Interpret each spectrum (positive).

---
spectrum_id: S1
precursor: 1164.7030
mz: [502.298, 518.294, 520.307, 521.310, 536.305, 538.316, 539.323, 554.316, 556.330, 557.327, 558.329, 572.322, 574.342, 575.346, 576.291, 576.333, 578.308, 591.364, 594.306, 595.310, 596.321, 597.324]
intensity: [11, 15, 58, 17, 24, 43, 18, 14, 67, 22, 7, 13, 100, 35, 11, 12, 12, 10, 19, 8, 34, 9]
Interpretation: Composition C58H106N3O16S2+; not identified further. This ion alone may not settle the call. Some main peaks are unassigned, so the spectrum may be mixed. RT 4.6 min.

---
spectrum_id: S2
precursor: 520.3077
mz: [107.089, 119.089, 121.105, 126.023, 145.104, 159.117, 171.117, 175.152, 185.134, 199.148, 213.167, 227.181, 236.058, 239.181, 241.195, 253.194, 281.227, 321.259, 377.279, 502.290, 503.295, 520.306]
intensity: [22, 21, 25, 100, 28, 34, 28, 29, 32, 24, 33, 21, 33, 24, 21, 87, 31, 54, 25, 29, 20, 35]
assignment: [null, "C6H15S+", null, "C2H8NO3S+", "C8H17S+", "C12H15+", "C13H15+", "C10H23S+", "C14H17+", "C15H19+", "C13H25S+", "C17H23+", null, null, "C18H25+", "C19H25+", "C21H29+", null, null, null, null, "precursor"]
Interpretation: Ion formula probably C29H46NO5S+. RT 4.3 min.

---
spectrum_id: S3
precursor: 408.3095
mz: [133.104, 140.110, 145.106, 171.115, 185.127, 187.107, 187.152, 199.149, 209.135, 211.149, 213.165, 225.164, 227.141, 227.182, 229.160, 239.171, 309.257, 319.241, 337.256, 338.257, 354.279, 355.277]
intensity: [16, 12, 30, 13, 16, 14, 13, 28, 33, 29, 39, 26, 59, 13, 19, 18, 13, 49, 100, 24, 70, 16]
assignment: [null, null, null, null, null, null, null, "C15H19+", "C16H17+ (loss of C8H25NO4)", "C16H19+ (loss of C8H23NO4)", "C16H21+ (loss of C8H21NO4)", null, null, null, null, null, "C23H33+ (loss of CH9NO4)", "C24H31+ (loss of H11NO4)", "C24H33O+ (loss of H9NO3)", null, "C24H36NO+ (loss of 3 H2O)", null]
Interpretation: Ion formula probably C24H42NO4+. Likely class: Steroids and steroid derivatives. RT 4.6 min.

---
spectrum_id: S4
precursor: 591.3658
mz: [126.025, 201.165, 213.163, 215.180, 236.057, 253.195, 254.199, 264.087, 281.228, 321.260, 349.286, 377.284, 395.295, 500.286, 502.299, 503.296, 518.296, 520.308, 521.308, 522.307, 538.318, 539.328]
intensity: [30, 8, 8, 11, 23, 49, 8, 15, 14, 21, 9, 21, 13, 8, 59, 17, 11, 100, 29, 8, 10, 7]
assignment: [null, "C15H21+", "C16H21+", "C16H23+", null, "C19H25+", null, null, null, null, "C21H37N2O2+", null, null, null, "C29H44NO4S+ (loss of H11NO4)", "C28H43N2O4S+ (loss of CH12O4)", null, null, "C28H45N2O5S+ (loss of CH10O3)", "C25H48NO8S+ (loss of C4H7N)", "C29H48NO6S+ (loss of 2 H2O + NH3)", null]
Interpretation: [M+NH4]+ of C29H51NO8S; best candidate, uncertain: CC(CCC(O)C(C)C(=O)NCCS(=O)(=O)O)C1CCC2C3C(O)CC4CC(O)CCC4(C)C3CC(O)C12C. Likely class: Steroids and steroid derivatives. RT 4.7 min.
Possible structures for C29H51NO8S [M+NH4]+ (probability): CC(CCC(O)C(C)C(=O)NCCS(=O)(=O)O)C1CCC2C3C(O)CC4CC(O)CCC4(C)C3CC(O)C12C, p=58%; none of these, p=42%

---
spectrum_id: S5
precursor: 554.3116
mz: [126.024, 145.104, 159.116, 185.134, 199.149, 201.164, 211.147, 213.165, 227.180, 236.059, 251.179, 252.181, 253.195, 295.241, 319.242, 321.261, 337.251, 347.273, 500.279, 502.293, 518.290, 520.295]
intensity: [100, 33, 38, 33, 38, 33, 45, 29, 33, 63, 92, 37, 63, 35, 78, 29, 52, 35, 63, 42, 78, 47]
assignment: [null, "C8H17S+", "C12H15+", "C14H17+", "C15H19+", "C15H21+", "C16H19+", "C16H21+", "C17H23+", "C8H14NO5S+", "C19H23+", null, "C19H25+", "C22H31+", null, null, "C24H33O+", "C26H35+", null, null, "C29H44NO5S+ (loss of 2 H2O)", null]
Interpretation: Ion formula probably C29H48NO7S+. RT 4.6 min.

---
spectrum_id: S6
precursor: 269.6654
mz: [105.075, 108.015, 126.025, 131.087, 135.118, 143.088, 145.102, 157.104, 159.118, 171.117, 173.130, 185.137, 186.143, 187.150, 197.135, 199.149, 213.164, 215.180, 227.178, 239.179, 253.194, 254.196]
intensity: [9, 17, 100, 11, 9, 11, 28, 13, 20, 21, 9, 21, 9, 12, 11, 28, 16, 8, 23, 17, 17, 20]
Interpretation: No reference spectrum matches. No formula scored well. RT 4.4 min.

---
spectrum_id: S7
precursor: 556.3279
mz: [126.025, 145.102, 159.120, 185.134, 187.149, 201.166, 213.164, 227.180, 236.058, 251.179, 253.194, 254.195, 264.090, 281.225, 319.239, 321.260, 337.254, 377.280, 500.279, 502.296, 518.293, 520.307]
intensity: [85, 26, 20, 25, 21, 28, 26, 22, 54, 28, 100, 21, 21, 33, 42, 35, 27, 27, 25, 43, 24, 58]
assignment: [null, "C11H13+", "C9H19S+", "C14H17+", "C14H19+", null, "C16H21+", "C17H23+", null, "C19H23+", "C19H25+", null, null, "C21H29+", null, "C21H37S+", null, null, null, null, null, "C29H46NO5S+ (loss of 2 H2O)"]
Interpretation: C29H50NO7S+; most likely C29H49NO7S as [M+H]+. No structure assigned. Likely class: Steroids and steroid derivatives. A better scan would help confirm this. RT 4.5 min.
Possible structures (probability): CC(CCCC(C)C1CCC2C3C(O)CC4CC(=O)CCC4(C)C3CC(O)C12C)C(=O)NCCS(=O)(=O)O as [M+H]+ (in silico), p=15%; CC(CCCC(C)C1CC(O)C2C3CC(O)C4(O)CC(O)CCC4(C)C3CCC12C)C(=O)NCCS(=O)(=O)O as [M+H-H2O]+, p=3%; none of these, p=82%

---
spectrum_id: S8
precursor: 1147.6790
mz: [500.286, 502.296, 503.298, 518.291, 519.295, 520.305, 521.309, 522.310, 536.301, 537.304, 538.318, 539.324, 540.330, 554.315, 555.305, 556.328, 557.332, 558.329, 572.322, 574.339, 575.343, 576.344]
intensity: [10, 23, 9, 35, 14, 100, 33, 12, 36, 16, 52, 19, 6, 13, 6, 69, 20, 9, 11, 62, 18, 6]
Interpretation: Composition C58H103N2O16S2+; not identified further. Some main peaks are unassigned, so the spectrum may be mixed. RT 4.6 min.

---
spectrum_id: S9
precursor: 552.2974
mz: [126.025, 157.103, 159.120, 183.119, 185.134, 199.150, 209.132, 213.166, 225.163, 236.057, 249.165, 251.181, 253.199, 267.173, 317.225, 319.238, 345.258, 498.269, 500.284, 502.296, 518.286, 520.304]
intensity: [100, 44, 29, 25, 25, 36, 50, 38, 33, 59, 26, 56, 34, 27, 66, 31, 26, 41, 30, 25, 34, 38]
assignment: [null, "C12H13+", "C9H19S+", null, "C14H17+", null, null, "C16H21+", null, null, null, null, null, null, null, null, null, null, null, null, null, null]
Interpretation: C27H47NNaO7S+; most likely C27H47NO7S as [M+Na]+. No structure assigned. Likely class: Steroids and steroid derivatives. A better scan would help confirm this. RT 4.5 min.
Possible structures for C27H47NO7S [M+Na]+ (probability): CC(CCC(=O)NC(CO)CS(=O)(=O)O)C1CCC2C3CCC4CC(O)CCC4(C)C3CC(O)C12C, p=24%; CC(CCC(=O)NC(CO)CS(=O)(=O)O)C1CCC2C3C(O)CC4CC(O)CCC4(C)C3CCC12C (in silico), p=9%; none of these, p=67%

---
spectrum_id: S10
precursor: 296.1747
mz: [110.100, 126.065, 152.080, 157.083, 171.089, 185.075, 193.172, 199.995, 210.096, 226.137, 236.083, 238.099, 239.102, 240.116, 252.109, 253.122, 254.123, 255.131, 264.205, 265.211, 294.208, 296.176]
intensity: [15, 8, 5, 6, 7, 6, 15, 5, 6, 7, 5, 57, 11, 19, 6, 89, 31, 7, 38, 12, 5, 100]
assignment: [null, null, null, null, null, null, null, null, null, null, null, "C14H12N3O+ (loss of C4H10)", null, "C14H14N3O+ (loss of C4H8)", null, null, null, null, null, null, null, "precursor"]
Interpretation: Ion formula probably C18H22N3O+. RT 4.7 min.
Possible structures for C18H21N3O [M+H]+ (probability): N-ethyl-7-ethylimino-2,8-dimethylphenoxazin-3-amine, CCN=c1cc2oc3cc(NCC)c(C)cc3nc-2cc1C, p=15%; none of these, p=85%

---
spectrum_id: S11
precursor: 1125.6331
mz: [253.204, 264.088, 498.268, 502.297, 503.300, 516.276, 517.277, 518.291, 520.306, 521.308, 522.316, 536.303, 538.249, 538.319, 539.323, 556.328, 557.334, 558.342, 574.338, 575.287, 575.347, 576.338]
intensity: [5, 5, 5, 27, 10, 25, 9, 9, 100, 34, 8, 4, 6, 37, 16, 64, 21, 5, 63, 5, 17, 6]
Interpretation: Composition C52H100N2NaO18P2+; not identified further. This ion alone may not settle the call. Some main peaks are unassigned, so the spectrum may be mixed. RT 4.5 min.

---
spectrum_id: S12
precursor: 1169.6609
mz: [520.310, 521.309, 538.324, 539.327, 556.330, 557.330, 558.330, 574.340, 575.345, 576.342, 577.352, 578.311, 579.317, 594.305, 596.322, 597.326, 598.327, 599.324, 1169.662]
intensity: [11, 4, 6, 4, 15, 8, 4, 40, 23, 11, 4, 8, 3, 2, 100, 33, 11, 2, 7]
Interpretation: Ion formula probably C58H102N2NaO16S2+. This ion alone may not settle the call. Some main peaks are unassigned, so the spectrum may be mixed. RT 4.5 min.

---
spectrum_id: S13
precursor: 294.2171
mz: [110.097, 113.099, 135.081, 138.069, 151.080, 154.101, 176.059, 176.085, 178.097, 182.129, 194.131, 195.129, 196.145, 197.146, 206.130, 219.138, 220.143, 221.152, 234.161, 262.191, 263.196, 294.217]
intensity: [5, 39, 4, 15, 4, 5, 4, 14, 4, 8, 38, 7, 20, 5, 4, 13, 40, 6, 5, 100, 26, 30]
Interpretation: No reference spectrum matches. No formula scored well. Precursor loses CH4O to 262.191. Small ions: 110.097 C7H12N+. RT 4.5 min.

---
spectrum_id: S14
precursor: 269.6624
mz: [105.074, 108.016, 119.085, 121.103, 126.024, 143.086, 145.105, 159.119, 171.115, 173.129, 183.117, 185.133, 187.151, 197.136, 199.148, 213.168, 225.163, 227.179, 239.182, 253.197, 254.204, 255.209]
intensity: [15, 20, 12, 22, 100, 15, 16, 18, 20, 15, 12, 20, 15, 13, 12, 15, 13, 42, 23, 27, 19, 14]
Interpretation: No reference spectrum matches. No formula scored well. RT 4.4 min.

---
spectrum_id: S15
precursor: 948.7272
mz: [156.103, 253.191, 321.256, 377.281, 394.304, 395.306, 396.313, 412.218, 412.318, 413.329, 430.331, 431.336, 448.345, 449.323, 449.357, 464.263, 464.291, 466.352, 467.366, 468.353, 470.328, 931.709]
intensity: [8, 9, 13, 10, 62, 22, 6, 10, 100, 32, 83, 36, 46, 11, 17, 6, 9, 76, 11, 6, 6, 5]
assignment: ["C8H14NO2+", "C14H25N2O2+", null, "C22H37N2O3+", null, null, null, "C17H34NO10+", "C22H42N3O4+", "C24H45O5+", null, null, "C27H46NO4+", null, null, null, null, null, null, "C23H50NO8+", null, "C54H95N2O10+ (loss of NH3)"]
Interpretation: Ion formula probably C54H98N3O10+. This ion alone may not settle the call. RT 4.7 min.

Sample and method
Source given for the study: animalia
Acquired on: maXis
Preparation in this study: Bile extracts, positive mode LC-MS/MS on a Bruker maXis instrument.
Material: bile
Method: positive mode LC-MS/MS, maXis
Title: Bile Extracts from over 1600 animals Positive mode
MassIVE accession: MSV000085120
